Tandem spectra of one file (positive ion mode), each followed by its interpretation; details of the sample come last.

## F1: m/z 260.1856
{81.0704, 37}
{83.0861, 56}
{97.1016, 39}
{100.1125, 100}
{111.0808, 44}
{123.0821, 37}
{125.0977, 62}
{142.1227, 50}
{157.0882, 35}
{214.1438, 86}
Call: Ion formula probably C13H26NO4+. RT 3.2 min.

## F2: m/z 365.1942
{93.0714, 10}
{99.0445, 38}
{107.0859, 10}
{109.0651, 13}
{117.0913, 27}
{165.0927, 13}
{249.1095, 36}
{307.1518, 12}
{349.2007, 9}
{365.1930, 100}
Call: Ion formula probably C18H30NaO6+. Another ion of the same compound would help confirm this. RT 3.3 min.
Peaks:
  m/z 365.1930 precursor
  m/z 307.1518 C15H24NaO5+
  m/z 249.1095 C12H18NaO4+
  m/z 117.0913 C6H13O2+
  m/z 109.0651 C7H9O+
  m/z 107.0859 C8H11+
  m/z 99.0445 C5H7O2+

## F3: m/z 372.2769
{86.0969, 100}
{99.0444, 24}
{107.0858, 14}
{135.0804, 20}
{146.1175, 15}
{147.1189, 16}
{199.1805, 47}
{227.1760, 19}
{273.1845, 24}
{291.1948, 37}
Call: Small ions: 107.0858 C8H11+, 99.0444 C5H7O2+, 86.0969 C5H12N+. Often a marker: 86.0969 (leucine or isoleucine immonium); isomers are possible. RT 3.2 min.

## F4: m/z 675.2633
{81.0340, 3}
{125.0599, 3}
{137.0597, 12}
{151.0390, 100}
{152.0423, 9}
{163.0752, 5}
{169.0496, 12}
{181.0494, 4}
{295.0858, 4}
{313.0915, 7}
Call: [M+H]+ of C34H42O14; a weak lead is COc1cc(CC(CO)C(CO)Cc2ccc(OC3OC(COC(=O)c4ccc(O)c(OC)c4)C(O)C(O)C3O)c(OC)c2)ccc1O or something close to it. Class: Lignan glycosides. RT 3.2 min.
Peaks:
  m/z 313.0915 C14H17O8+
  m/z 181.0494 C9H9O4+
  m/z 169.0496 C8H9O4+
  m/z 163.0752 C10H11O2+
  m/z 151.0390 C8H7O3+
  m/z 137.0597 C8H9O2+
Ranked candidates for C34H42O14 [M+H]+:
  COc1cc(CC(CO)C(CO)Cc2ccc(OC3OC(COC(=O)c4ccc(O)c(OC)c4)C(O)C(O)C3O)c(OC)c2)ccc1O, p=41%
  not listed, p=59%

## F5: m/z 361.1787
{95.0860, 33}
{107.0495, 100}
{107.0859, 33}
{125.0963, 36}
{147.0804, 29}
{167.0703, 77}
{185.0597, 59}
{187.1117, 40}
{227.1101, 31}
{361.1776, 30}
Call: Small ions: 107.0859 C8H11+, 107.0495 C7H7O+, 95.0860 C7H11+. Ranked ion formulas (unconfirmed): C16H29N2O5S+ (score 0.16, explains 96%). RT 3.3 min.

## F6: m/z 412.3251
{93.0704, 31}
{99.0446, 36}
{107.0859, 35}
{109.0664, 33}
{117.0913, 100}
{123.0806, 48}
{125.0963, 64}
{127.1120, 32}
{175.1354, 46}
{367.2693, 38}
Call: Small ions: 127.1120 C8H15O+, 117.0913 C6H13O2+, 107.0859 C8H11+, 99.0446 C5H7O2+, 93.0704 C7H9+. RT 3.3 min.

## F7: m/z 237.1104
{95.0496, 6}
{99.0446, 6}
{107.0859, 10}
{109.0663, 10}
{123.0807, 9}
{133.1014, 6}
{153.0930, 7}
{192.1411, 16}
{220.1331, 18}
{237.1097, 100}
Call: Small ions: 133.1014 C10H13+, 107.0859 C8H11+, 99.0446 C5H7O2+, 95.0496 C6H7O+. RT 3.2 min.

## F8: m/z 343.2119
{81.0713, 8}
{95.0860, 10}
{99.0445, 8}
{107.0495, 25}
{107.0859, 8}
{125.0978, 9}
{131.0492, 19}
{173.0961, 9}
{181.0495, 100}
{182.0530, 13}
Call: Ion formula probably C18H31O6+. Another ion of the same compound would help confirm this. RT 3.3 min.
Peaks:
  m/z 181.0495 C9H9O4+
  m/z 173.0961 C12H13O+
  m/z 131.0492 C9H7O+
  m/z 107.0859 C8H11+
  m/z 107.0495 C7H7O+
  m/z 99.0445 C5H7O2+
  m/z 95.0860 C7H11+

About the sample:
Organism listed for the study: Homo sapiens
Instrument: Q Exactive
Preparation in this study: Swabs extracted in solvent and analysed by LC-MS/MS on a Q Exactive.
Sample: area: driver; material: car surface swab
Data set: MS Group 3 through 3
Keywords: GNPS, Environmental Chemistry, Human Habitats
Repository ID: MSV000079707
